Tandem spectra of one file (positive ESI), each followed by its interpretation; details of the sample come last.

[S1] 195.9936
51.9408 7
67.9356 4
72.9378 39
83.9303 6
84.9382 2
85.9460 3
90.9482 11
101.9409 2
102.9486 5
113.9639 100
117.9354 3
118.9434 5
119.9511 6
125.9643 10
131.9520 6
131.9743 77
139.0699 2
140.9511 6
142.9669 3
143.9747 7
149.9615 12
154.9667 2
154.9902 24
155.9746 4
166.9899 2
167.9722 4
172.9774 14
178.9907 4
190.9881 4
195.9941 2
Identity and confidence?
Likely inorganic or metal-containing ion. Confidence 0.80. Eluted at 9.1 min.

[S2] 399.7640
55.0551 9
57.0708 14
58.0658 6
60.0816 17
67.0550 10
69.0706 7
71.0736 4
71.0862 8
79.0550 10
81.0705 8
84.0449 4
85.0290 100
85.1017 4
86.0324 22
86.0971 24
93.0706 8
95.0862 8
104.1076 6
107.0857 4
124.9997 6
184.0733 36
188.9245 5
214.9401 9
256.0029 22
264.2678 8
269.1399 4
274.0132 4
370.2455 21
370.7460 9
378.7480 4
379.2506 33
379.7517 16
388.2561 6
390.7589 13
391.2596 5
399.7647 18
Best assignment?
By mass alone: 104.1076 C5H14NO+, 95.0862 C7H11+, 93.0706 C7H9+, 86.0971 C5H12N+, 85.0290 C4H5O2+, 81.0705 C6H9+, 79.0550 C6H7+, 71.0862 C5H11+, 69.0706 C5H9+, 67.0550 C5H7+, 58.0658 C3H8N+. Commonly read as 85.0290 (the acylcarnitine marker), though other structures fit. Formula: undetermined. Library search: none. Eluted at 9.2 min.

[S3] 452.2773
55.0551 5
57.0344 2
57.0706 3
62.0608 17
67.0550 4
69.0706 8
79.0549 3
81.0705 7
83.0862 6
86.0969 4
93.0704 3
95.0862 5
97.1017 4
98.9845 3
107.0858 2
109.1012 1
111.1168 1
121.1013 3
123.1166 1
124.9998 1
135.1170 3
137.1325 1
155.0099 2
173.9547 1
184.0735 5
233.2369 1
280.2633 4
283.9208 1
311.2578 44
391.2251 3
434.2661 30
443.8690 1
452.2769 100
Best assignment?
The ion is C21H43NO7P+. Eluted at 9.6 min.

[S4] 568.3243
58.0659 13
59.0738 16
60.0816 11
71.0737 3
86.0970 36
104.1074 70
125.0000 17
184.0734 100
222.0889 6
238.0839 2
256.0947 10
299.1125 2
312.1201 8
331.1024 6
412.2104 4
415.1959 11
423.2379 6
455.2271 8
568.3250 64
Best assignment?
Tentatively the lipid PC 18:1;O2 (C26H50NO10P, [M+H]+). Confidence 0.66. Eluted at 9.0 min.
Peak assignments: 58.0659 C3H8N+ | 60.0816 C3H10N+ | 86.0970 C5H12N+ | 104.1074 C5H14NO+ | 125.0000 C2H6O4P+ | 184.0734 C5H15NO4P+ | 256.0947 C8H19NO6P+ | 412.2104 C17H35NO8P+ | 568.3250 precursor

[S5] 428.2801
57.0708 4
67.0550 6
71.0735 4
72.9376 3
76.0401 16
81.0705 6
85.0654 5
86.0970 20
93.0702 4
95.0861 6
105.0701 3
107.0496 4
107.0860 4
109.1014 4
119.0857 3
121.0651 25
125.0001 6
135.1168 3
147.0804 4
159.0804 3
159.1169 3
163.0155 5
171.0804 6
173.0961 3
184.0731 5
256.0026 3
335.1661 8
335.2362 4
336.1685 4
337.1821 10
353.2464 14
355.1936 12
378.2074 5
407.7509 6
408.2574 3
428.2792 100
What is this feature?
Best ion formula, uncertain: C26H38NO4+. Confidence 0.51. Eluted at 9.4 min.
Peak assignments: 57.0708 C4H9+ | 67.0550 C5H7+ | 76.0401 C2H6NO2+ | 81.0705 C6H9+ | 85.0654 C5H9O+ | 86.0970 C5H12N+ | 93.0702 C7H9+ | 95.0861 C7H11+ | 105.0701 C8H9+ | 107.0496 C7H7O+ | 107.0860 C8H11+ | 109.1014 C8H13+ | 119.0857 C9H11+ | 121.0651 C8H9O+ | 135.1168 C10H15+ | 147.0804 C10H11O+ | 159.0804 C11H11O+ | 159.1169 C12H15+ | 171.0804 C12H11O+ | 173.0961 C12H13O+ | 184.0731 C9H12O4+• | 428.2792 precursor

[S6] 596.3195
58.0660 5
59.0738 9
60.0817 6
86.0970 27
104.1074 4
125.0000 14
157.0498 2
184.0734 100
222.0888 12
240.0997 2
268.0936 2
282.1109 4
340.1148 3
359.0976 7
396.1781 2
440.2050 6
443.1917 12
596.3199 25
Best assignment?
By mass alone: 86.0970 C5H12N+. Formula candidates: C32H47NNaO8+ 0.26. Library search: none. Eluted at 9.8 min.

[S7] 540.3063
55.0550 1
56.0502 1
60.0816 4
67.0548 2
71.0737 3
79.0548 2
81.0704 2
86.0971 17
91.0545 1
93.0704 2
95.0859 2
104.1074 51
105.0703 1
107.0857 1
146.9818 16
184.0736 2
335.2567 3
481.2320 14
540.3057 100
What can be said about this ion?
Tentatively the lipid LPC 18:3 (C26H48NO7P, [M+Na]+). Confidence 0.63. Eluted at 9.3 min.
Peak assignments: 60.0816 C3H10N+ | 67.0548 C5H7+ | 81.0704 C6H9+ | 86.0971 C5H12N+ | 93.0704 C7H9+ | 95.0859 C7H11+ | 104.1074 C5H14NO+ | 146.9818 C2H5NaO4P+ | 335.2567 C19H36NaO3+ | 540.3057 precursor

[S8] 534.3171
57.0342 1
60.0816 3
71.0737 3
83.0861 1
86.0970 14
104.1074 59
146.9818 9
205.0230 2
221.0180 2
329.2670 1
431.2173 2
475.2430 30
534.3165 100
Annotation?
Tentatively the lipid LPC 16:0;O (C24H50NO8P, [M+Na]+). Confidence 0.95. Eluted at 9.5 min.
Peak assignments: 60.0816 C3H10N+ | 86.0970 C5H12N+ | 104.1074 C5H14NO+ | 146.9818 C2H5NaO4P+ | 534.3165 precursor

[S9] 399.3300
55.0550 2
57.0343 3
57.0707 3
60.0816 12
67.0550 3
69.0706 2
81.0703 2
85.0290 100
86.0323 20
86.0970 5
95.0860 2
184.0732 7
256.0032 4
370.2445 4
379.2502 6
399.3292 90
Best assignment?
The ion is C23H44NO4+. Likely class: Fatty Acyls. What was isolated is the M+1 isotope of that ion. Confidence 0.95. Eluted at 9.1 min.

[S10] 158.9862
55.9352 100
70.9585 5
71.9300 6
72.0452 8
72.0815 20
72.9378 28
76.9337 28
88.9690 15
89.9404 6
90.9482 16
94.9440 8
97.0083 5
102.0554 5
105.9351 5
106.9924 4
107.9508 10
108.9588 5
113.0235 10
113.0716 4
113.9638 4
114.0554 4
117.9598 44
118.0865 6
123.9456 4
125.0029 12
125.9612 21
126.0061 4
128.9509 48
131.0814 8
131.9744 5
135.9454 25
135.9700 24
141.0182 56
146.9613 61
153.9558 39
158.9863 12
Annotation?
Likely inorganic or metal-containing ion. Confidence 0.80. Eluted at 10.0 min.

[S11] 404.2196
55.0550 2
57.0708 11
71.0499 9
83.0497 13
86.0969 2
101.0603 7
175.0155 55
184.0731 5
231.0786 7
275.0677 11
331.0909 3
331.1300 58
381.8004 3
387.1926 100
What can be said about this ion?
Likely metal adduct ion. Confidence 0.57. Eluted at 9.0 min.

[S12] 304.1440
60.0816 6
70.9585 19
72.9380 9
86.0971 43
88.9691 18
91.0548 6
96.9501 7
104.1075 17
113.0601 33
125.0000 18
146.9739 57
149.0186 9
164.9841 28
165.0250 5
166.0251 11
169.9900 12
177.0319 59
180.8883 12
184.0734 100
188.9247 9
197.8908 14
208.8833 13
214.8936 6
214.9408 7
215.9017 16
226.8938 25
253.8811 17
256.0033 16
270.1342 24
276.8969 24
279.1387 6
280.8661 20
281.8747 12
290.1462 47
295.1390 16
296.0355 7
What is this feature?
By mass alone: 113.0601 C6H9O2+, 104.1075 C5H14NO+, 91.0548 C7H7+, 86.0971 C5H12N+, 60.0816 C3H10N+. Commonly read as 104.1075 (choline), though other structures fit. Formula: undetermined. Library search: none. Eluted at 9.4 min.

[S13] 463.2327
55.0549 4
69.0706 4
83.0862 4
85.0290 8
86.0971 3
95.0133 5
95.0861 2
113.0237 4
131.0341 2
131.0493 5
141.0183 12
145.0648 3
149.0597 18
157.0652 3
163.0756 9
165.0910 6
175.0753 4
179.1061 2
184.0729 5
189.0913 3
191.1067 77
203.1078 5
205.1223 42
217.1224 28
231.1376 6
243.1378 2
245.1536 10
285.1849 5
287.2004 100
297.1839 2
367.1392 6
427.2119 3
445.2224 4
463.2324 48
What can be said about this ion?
The ion is C25H35O8+. Confidence 0.97. Eluted at 9.8 min.
Peak assignments: 69.0706 C5H9+ | 85.0290 C4H5O2+ | 95.0133 C5H3O2+ | 131.0493 C9H7O+ | 141.0183 C6H5O4+ | 149.0597 C9H9O2+ | 163.0756 C10H11O2+ | 165.0910 C10H13O2+ | 175.0753 C11H11O2+ | 191.1067 C12H15O2+ | 203.1078 C13H15O2+ | 205.1223 C13H17O2+ | 217.1224 C14H17O2+ | 367.1392 C18H23O8+ (C7H12 lost) | 445.2224 C25H33O7+ (H2O lost) | 463.2324 precursor

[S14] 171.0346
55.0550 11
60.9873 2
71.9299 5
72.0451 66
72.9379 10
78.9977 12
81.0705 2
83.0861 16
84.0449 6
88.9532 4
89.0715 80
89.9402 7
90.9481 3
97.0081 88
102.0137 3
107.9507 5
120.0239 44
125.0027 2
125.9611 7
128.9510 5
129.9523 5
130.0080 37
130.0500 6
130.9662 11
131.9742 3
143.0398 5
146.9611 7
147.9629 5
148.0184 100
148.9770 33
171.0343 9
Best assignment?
By mass alone: 84.0449 C4H6NO+. Formula: undetermined. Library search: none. Eluted at 9.9 min.

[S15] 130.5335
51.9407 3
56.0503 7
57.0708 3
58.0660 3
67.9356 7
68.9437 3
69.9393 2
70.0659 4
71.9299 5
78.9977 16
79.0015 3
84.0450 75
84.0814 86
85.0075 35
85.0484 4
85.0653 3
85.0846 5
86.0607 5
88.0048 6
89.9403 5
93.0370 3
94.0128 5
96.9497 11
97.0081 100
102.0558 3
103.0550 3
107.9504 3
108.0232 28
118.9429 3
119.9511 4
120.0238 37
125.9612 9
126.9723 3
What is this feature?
Formula: undetermined. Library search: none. Eluted at 9.5 min.

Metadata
Sample origin: Homo sapiens
Study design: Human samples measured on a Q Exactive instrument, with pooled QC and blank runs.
Method: Q Exactive
Title: data grenoble-08-06-2020-blabla
